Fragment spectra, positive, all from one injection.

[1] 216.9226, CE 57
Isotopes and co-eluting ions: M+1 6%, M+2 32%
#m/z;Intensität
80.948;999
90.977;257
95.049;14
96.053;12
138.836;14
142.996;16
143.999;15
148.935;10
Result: Probably not a sample metabolite as such: salt cluster ion, C2H2O4ClNa4+. (p = 0.97). RT = 448 s

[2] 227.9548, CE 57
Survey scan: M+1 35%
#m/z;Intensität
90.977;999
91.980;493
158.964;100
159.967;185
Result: Likely inorganic or metal-containing ion. (p = 0.80). RT = 449 s

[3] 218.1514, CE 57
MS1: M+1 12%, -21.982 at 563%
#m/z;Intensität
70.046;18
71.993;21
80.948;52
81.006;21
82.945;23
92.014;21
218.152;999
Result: Ion formula C12H21NNaO+; adduct and structure open. This ion alone may not settle the call. RT = 450 s

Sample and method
Species: Homo sapiens
Mass spectrometer: Thermo Q Exactive HF hybrid Orbitrap
Sample metadata: treatment: mock infection (DMEM only); material: A549 cells; strain: A549; time: 4 days; genotype: Human
Project: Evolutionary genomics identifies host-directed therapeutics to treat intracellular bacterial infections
